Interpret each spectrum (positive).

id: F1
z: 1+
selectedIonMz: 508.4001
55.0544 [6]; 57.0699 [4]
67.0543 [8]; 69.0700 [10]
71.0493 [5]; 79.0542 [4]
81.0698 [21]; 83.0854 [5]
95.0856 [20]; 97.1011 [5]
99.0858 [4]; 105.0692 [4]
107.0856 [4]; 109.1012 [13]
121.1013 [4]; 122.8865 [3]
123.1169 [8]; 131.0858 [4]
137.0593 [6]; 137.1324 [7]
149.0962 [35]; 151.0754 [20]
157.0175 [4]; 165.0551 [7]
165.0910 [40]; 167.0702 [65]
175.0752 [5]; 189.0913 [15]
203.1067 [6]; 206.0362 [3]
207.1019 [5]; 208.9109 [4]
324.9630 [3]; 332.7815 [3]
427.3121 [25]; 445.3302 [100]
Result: Tentative composition C30H54NO5+. This scan alone may not settle the call. It comes off at 489 s.
Fragment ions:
- m/z 445.3302 C28H45O4+ (C2H9NO lost)
- m/z 207.1019 C12H15O3+
- m/z 203.1067 C13H15O2+
- m/z 189.0913 C12H13O2+
- m/z 175.0752 C11H11O2+
- m/z 167.0702 C9H11O3+
- m/z 165.0910 C10H13O2+
- m/z 165.0551 C9H9O3+
- m/z 151.0754 C9H11O2+
- m/z 149.0962 C10H13O+
- m/z 137.1324 C10H17+
- m/z 137.0593 C8H9O2+
- m/z 123.1169 C9H15+
- m/z 109.1012 C8H13+
- m/z 97.1011 C7H13+
- m/z 95.0856 C7H11+
- m/z 83.0854 C6H11+
- m/z 81.0698 C6H9+
- m/z 71.0493 C4H7O+
- m/z 69.0700 C5H9+
- m/z 67.0543 C5H7+
- m/z 55.0544 C4H7+

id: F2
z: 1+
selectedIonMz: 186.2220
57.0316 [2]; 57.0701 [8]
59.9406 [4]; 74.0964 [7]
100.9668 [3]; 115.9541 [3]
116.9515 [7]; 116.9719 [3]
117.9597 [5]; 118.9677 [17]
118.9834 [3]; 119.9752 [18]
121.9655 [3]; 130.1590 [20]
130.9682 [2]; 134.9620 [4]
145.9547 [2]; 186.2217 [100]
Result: Ion formula C12H28N+; adduct and structure open. It comes off at 482 s.

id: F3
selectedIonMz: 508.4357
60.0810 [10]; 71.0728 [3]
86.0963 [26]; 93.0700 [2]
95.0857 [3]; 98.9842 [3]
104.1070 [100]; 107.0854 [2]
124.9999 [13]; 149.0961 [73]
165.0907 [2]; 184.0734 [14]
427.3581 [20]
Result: Tentative composition C31H58NO4+. Class: Prenol lipids. This scan alone may not settle the call. It comes off at 478 s.
Fragment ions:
- m/z 427.3581 C29H47O2+ (C2H11NO2 lost)
- m/z 184.0734 C9H12O4+•
- m/z 149.0961 C10H13O+

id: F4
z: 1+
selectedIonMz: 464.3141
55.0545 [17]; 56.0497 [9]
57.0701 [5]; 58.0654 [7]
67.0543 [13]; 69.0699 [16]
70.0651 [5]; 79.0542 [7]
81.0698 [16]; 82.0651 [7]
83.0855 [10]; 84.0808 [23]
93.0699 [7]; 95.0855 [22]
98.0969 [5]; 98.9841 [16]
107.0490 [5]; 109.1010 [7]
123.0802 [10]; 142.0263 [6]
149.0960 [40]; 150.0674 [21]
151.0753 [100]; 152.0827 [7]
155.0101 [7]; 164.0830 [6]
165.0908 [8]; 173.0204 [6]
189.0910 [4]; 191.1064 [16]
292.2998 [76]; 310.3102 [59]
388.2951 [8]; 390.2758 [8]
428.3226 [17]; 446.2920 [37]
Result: Likely the lipid LPE O-18:2 (C23H46NO6P, [M+H]+). It comes off at 477 s.
Fragment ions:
- m/z 390.2758 C20H41NO4P+ (C3H6O2 lost)
- m/z 310.3102 C20H40NO+
- m/z 292.2998 C20H38N+
- m/z 191.1064 C12H15O2+
- m/z 189.0910 C12H13O2+
- m/z 173.0204 C3H10O6P+
- m/z 165.0908 C10H13O2+
- m/z 155.0101 C3H8O5P+
- m/z 151.0753 C9H11O2+
- m/z 149.0960 C10H13O+
- m/z 142.0263 C2H9NO4P+
- m/z 123.0802 C8H11O+
- m/z 109.1010 C8H13+
- m/z 107.0490 C7H7O+
- m/z 98.9841 H4O4P+
- m/z 98.0969 C6H12N+
- m/z 95.0855 C7H11+
- m/z 93.0699 C7H9+
- m/z 84.0808 C5H10N+
- m/z 83.0855 C6H11+
- m/z 82.0651 C5H8N+
- m/z 81.0698 C6H9+
- m/z 79.0542 C6H7+
- m/z 70.0651 C4H8N+
- m/z 69.0699 C5H9+
- m/z 67.0543 C5H7+
- m/z 58.0654 C3H8N+
- m/z 57.0701 C4H9+
- m/z 56.0497 C3H6N+
- m/z 55.0545 C4H7+

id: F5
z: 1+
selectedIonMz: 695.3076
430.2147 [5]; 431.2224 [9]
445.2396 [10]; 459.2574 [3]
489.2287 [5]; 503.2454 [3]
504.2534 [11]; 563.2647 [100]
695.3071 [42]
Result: Tentative composition C39H43N4O8+. It comes off at 486 s.
Structure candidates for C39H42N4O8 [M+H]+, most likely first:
- C=Cc1c(C)c2cc3[nH]c(cc4nc(cc5nc(cc1[nH]2)C(C)=C5CCC(=O)OC1OC(CO)C(O)C1O)C(CCC(=O)O)=C4C)c(C)c3C=C: 25%
- C=CC1=C(C)C2=CC3=NC(=CC4=NC(=CC5=NC(=CC1=N2)C(C)=C5CC)C(C)=C4CCC(=O)O)C(CCC(=O)OC1OCC(O)C(O)C1O)=C3C (in silico): 4%
- not listed: 71%
Fragment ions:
- m/z 695.3071 C39H43N4O8+ (precursor)
- m/z 563.2647 C34H35N4O4+
- m/z 504.2534 C34H34NO3+
- m/z 445.2396 C30H29N4+

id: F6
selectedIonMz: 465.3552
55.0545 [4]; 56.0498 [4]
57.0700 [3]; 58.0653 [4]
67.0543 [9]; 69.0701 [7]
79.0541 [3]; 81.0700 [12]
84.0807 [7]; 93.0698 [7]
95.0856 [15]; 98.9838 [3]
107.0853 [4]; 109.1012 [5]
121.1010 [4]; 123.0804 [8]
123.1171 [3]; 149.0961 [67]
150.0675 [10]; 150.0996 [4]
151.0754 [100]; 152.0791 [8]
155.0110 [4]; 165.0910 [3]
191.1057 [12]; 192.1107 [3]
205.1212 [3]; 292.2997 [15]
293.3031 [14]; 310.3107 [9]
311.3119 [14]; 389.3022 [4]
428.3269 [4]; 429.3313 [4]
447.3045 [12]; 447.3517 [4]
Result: By mass alone: 149.0961 C10H13O+, 123.0804 C8H11O+, 95.0856 C7H11+, 93.0698 C7H9+, 84.0807 C5H10N+, 81.0700 C6H9+, 69.0701 C5H9+, 67.0543 C5H7+. It comes off at 477 s.

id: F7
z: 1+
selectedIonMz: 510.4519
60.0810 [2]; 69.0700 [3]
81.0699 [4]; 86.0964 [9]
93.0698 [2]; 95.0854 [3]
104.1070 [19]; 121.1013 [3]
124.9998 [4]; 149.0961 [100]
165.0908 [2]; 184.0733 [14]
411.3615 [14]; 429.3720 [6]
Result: Tentative composition C31H60NO4+. The call may need more than this one scan. It comes off at 480 s.
Fragment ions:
- m/z 429.3720 C29H49O2+ (C2H11NO2 lost)
- m/z 411.3615 C29H47O+ (C2H13NO3 lost)
- m/z 184.0733 C9H12O4+•
- m/z 149.0961 C10H13O+
- m/z 104.1070 C5H14NO+
- m/z 86.0964 C5H12N+

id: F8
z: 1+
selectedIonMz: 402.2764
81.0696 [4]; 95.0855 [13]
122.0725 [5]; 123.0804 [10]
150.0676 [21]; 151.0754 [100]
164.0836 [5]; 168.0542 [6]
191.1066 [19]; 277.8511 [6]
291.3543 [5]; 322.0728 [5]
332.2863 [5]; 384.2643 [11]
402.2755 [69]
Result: Precursor loses H2O to 384.2643. By mass alone: 123.0804 C8H11O+, 95.0855 C7H11+. Formula candidates: C21H41NO4P+ (74% of fragment height); C23H36N3O3+ (75% of fragment height). It comes off at 483 s.

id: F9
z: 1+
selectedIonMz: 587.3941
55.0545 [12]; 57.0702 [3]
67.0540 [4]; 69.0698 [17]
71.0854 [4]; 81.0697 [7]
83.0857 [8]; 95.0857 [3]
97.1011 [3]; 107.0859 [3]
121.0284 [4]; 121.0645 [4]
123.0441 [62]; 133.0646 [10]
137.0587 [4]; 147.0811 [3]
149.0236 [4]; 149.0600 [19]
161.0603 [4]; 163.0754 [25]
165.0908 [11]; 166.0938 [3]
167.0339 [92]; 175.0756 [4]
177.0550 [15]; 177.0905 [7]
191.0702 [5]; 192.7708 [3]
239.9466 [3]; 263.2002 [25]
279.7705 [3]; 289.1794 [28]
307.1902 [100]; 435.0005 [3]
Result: [M+H]+ of C35H54O7; a weak lead is Integracin B, CCCC(O)CCCCCCCc1cc(O)cc(O)c1C(=O)OC(CCC)CCCCCCCc1cc(O)cc(O)c1 or something close to it. Class: Benzene and substituted derivatives. It comes off at 487 s.
Structure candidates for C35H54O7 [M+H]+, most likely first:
- Integracin B, CCCC(O)CCCCCCCc1cc(O)cc(O)c1C(=O)OC(CCC)CCCCCCCc1cc(O)cc(O)c1: 60%
- not listed: 40%
Fragment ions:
- m/z 307.1902 C18H27O4+
- m/z 289.1794 C18H25O3+
- m/z 263.2002 C17H27O2+
- m/z 191.0702 C11H11O3+
- m/z 177.0905 C11H13O2+
- m/z 177.0550 C10H9O3+
- m/z 167.0339 C8H7O4+
- m/z 165.0908 C10H13O2+
- m/z 163.0754 C10H11O2+
- m/z 149.0600 C9H9O2+
- m/z 133.0646 C9H9O+
- m/z 123.0441 C7H7O2+
- m/z 121.0645 C8H9O+
- m/z 121.0284 C7H5O2+
- m/z 83.0857 C6H11+
- m/z 81.0697 C6H9+
- m/z 69.0698 C5H9+
- m/z 67.0540 C5H7+
- m/z 55.0545 C4H7+

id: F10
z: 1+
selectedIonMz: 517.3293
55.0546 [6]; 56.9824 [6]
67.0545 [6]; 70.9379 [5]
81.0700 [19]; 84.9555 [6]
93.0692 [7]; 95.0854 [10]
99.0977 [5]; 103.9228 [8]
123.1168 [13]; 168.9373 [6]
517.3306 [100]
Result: A weak lead: PA O-24:3, C27H49O7P, [M+H]+. This scan alone may not settle the call. It comes off at 485 s.
Fragment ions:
- m/z 517.3306 C27H50O7P+ (precursor)
- m/z 123.1168 C9H15+
- m/z 95.0854 C7H11+
- m/z 93.0692 C7H9+
- m/z 81.0700 C6H9+
- m/z 67.0545 C5H7+
- m/z 55.0546 C4H7+

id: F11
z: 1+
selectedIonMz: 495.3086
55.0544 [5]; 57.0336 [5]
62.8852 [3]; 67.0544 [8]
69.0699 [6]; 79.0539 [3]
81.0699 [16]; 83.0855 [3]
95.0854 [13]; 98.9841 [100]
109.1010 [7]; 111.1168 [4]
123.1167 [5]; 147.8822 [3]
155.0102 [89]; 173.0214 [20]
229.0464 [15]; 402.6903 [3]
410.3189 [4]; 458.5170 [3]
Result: Likely formula C24H47O8P ([M+H]+, ion C24H48O8P+). Class: Glycerophospholipids. It comes off at 484 s.
Fragment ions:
- m/z 229.0464 C6H14O7P+
- m/z 173.0214 C3H10O6P+
- m/z 155.0102 C3H8O5P+
- m/z 123.1167 C9H15+
- m/z 111.1168 C8H15+
- m/z 109.1010 C8H13+
- m/z 98.9841 H4O4P+
- m/z 95.0854 C7H11+
- m/z 81.0699 C6H9+
- m/z 69.0699 C5H9+
- m/z 67.0544 C5H7+
- m/z 57.0336 C3H5O+
- m/z 55.0544 C4H7+

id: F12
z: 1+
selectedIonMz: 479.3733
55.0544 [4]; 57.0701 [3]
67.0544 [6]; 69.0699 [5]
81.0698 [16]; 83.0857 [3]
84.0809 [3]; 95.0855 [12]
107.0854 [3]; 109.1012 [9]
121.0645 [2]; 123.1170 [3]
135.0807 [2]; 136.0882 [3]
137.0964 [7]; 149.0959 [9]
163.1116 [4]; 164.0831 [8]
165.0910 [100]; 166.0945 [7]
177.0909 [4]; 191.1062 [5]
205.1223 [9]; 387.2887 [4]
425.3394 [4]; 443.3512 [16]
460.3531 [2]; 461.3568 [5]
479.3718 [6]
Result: [M+H]+ of C29H50O5; a weak lead is Cc1c(C)c2c(c(C)c1O)CCC(C)(CCCC(C)CCCC(C)(O)CCC(O)C(C)(C)O)O2 or something close to it. Class: Prenol lipids. It comes off at 488 s.
Structure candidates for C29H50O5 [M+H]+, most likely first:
- Cc1c(C)c2c(c(C)c1O)CCC(C)(CCCC(C)CCCC(C)(O)CCC(O)C(C)(C)O)O2: 12%
- CCC(O)C(O)CCC(C)(O)CCCC(C)CCCC1(C)CCc2c(C)c(O)c(C)c(C)c2O1: 6%
- Cc1c(C)c2c(c(C)c1O)CCC(C)(CCCC(CO)CCCC(CO)CCCC(C)CO)O2: 4%
- not listed: 78%
Fragment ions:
- m/z 479.3718 C29H51O5+ (precursor)
- m/z 443.3512 C29H47O3+ (2 H2O lost)
- m/z 205.1223 C13H17O2+
- m/z 191.1062 C12H15O2+
- m/z 177.0909 C11H13O2+
- m/z 165.0910 C10H13O2+
- m/z 163.1116 C11H15O+
- m/z 149.0959 C10H13O+
- m/z 137.0964 C9H13O+
- m/z 109.1012 C8H13+
- m/z 95.0855 C7H11+
- m/z 81.0698 C6H9+
- m/z 69.0699 C5H9+
- m/z 67.0544 C5H7+

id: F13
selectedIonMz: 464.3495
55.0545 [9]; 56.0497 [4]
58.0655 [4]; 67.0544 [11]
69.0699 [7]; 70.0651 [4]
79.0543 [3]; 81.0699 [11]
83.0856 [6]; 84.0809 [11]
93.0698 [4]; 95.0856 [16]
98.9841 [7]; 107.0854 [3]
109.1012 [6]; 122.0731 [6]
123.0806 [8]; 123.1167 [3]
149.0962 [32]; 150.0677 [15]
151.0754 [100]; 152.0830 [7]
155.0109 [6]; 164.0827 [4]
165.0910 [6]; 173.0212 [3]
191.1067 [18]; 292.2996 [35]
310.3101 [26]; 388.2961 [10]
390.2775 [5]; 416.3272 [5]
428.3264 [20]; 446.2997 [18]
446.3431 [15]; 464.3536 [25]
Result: Tentative composition C24H51NO5P+. This ion alone may not settle the call. It comes off at 477 s.
Fragment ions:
- m/z 464.3536 C24H51NO5P+ (precursor)
- m/z 416.3272 C23H47NO3P+ (CH4O2 lost)
- m/z 390.2775 C20H41NO4P+ (C4H10O lost)
- m/z 388.2961 C21H43NO3P+ (C3H8O2 lost)
- m/z 310.3101 C20H40NO+
- m/z 292.2996 C20H38N+
- m/z 191.1067 C12H15O2+
- m/z 165.0910 C10H13O2+
- m/z 155.0109 C3H8O5P+
- m/z 151.0754 C9H11O2+
- m/z 149.0962 C10H13O+
- m/z 123.0806 C8H11O+
- m/z 109.1012 C8H13+
- m/z 98.9841 H4O4P+
- m/z 95.0856 C7H11+
- m/z 84.0809 C5H10N+
- m/z 83.0856 C6H11+
- m/z 81.0699 C6H9+
- m/z 69.0699 C5H9+
- m/z 67.0544 C5H7+
- m/z 56.0497 C3H6N+
- m/z 55.0545 C4H7+

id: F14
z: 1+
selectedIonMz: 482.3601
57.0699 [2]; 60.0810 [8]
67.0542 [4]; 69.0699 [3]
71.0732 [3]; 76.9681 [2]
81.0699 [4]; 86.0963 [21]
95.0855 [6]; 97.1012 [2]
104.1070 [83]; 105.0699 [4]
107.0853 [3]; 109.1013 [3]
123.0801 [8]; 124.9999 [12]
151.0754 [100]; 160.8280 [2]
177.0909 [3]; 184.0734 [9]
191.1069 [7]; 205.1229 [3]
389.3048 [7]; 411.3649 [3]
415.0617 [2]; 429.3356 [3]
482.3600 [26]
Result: A weak lead: LPC O-16:0, C24H52NO6P, [M+H]+. It comes off at 476 s.
Fragment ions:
- m/z 482.3600 C24H53NO6P+ (precursor)
- m/z 191.1069 C12H15O2+
- m/z 184.0734 C5H15NO4P+
- m/z 151.0754 C9H11O2+
- m/z 124.9999 C2H6O4P+
- m/z 123.0801 C8H11O+
- m/z 105.0699 C8H9+
- m/z 104.1070 C5H14NO+
- m/z 95.0855 C7H11+
- m/z 86.0963 C5H12N+
- m/z 81.0699 C6H9+
- m/z 60.0810 C3H10N+

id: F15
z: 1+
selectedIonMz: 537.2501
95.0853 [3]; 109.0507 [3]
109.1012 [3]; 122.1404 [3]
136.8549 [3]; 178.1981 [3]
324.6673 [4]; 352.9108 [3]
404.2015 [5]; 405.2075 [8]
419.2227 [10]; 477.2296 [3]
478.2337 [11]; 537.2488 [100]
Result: Tentative composition C32H33N4O4+. It comes off at 478 s.
Structure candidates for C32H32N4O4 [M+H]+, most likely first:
- C=Cc1c(C)c2cc3nc(cc4nc(cc5cc(C)c(cc1[nH]2)[nH]5)C(C)=C4CCC(=O)O)C(CCC(=O)O)=C3C: 21%
- C=Cc1c(C)c2cc3cc(C)c(cc4nc(cc5nc(cc1[nH]2)C(C)=C5CCC(=O)O)C(CCC(=O)O)=C4C)[nH]3: 18%
- C=Cc1c(C)c2cc3nc(cc4[nH]c(cc5nc(cc1[nH]2)C(C)=C5CC)c(C)c4C(=O)O)C(CCC(=O)O)=C3C: 11%
- C=Cc1c2cc(C)c(cc3nc(cc4nc(cc5cc(C)c1[nH]5)C(C)=C4CCC(=O)O)C(CCC(=O)O)=C3C)[nH]2: 10%
- not listed: 40%
Fragment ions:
- m/z 537.2488 C32H33N4O4+ (precursor)
- m/z 405.2075 C27H25N4+
- m/z 404.2015 C29H26NO+
- m/z 109.1012 C8H13+
- m/z 109.0507 C4H5N4+
- m/z 95.0853 C7H11+

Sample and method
Source: Mus musculus
Acquired on: Q Exactive
Study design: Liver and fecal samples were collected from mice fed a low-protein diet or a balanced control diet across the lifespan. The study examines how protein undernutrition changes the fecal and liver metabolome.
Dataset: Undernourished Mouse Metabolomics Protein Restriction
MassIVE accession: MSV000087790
